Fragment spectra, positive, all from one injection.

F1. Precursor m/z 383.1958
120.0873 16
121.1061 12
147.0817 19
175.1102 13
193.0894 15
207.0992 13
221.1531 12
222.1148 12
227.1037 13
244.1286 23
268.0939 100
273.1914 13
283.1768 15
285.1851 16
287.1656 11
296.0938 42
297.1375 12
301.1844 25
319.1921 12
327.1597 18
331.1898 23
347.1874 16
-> Best ion formula, uncertain: C22H27N2O4+. Eluted at 4.1 min.

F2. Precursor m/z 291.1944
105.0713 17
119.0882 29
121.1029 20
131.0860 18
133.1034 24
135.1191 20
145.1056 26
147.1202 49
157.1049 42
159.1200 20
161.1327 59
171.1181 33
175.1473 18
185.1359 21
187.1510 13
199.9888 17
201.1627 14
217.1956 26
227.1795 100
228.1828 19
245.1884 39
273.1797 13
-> Composition C18H27O3+; not identified further. Eluted at 4.2 min.

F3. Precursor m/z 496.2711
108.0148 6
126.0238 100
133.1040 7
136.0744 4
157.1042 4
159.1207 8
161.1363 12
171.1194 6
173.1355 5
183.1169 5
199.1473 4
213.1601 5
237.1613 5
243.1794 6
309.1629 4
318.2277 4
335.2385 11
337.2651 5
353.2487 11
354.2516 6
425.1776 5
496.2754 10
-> Best ion formula, uncertain: C26H42NO6S+. This scan alone may not settle the call. Much of the strong signal is not assigned to this ion. Eluted at 4.2 min.

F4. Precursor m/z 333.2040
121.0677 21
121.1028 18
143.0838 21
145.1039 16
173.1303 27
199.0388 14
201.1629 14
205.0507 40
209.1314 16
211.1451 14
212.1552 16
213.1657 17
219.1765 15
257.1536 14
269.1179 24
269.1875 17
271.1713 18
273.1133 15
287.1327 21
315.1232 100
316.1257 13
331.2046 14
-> Losses from the precursor: C5H8O4 to 201.1629. By mass alone: 121.1028 C9H13+. Eluted at 4.2 min.

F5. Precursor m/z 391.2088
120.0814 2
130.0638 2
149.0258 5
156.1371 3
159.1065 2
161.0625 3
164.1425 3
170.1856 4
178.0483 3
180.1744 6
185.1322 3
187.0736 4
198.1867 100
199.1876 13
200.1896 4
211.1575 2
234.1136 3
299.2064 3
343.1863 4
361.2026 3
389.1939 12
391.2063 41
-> Best ion formula, uncertain: C20H32NaO6+. This scan alone may not settle the call. Much of the strong signal is not assigned to this ion. Eluted at 4.3 min.

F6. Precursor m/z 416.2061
121.0957 8
122.1087 14
135.0780 10
145.0660 28 C10H9O+
147.0834 13
157.1058 9
171.1185 9 C13H15+
175.1499 9 C13H19+
189.0527 8
199.1098 12
228.1385 12 C15H18NO+
238.1353 8
253.1571 11
254.1562 9 C17H20NO+
288.2196 9
299.1647 100 C19H23O3+
300.1631 9
315.1545 9
341.2245 9
353.2563 9
373.1959 15
391.2098 18
-> Best ion formula, uncertain: C23H30NO6+. Eluted at 4.3 min.

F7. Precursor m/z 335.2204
105.0727 54
119.0866 49 C9H11+
133.1034 42
135.1181 36 C10H15+
145.1025 47 C11H13+
147.1184 89 C11H15+
149.1318 25
159.1187 69 C12H15+
161.1346 63
171.1186 52 C13H15+
173.1334 100 C13H17+
175.1483 28 C13H19+
187.1487 61 C14H19+
197.1346 42
215.1431 43 C15H19O+
227.1797 31 C17H23+
233.1548 27 C15H21O2+
243.2128 32 C18H27+
253.1931 40
271.2057 57 C19H27O+
289.2151 72
299.1998 40
-> Ion C20H31O4+, likely [M+H]+ of C20H30O4; structure open. Eluted at 4.3 min.
Candidates for C20H30O4 [M+H]+, with the chance of each: 0.21 C=CC1(C)CC(O)C2(CCC3C(C)(C(=O)O)CCCC3(C)C2=O)C1 | 0.11 Agathic acid, C=C1CCC2C(C)(C(=O)O)CCCC2(C)C1CCC(C)=CC(=O)O | 0.68 none of these

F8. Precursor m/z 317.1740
117.0723 3
129.0741 3
131.0847 5
143.0866 3
145.0688 5
147.0833 12
155.0870 3
157.0668 10
171.0810 28 C12H11O+
172.0864 4
173.0996 3
175.0809 3
189.0919 100 C12H13O2+
190.0958 14
201.0926 12 C13H13O2+
209.1363 4
215.1022 7
216.1102 3
225.1273 3
227.1448 5 C16H19O+
253.1571 3
317.1721 5
-> Ion C19H25O4+, likely [M+H]+ of C19H24O4; structure open. This scan alone may not settle the call. Eluted at 4.4 min.

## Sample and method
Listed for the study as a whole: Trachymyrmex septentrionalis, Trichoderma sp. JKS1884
Acquired on: maXis
Extract: dichloromethane:methanol 2:1
Time: day 0
Treatment: untreated (dry)
Material: fungus garden
Project: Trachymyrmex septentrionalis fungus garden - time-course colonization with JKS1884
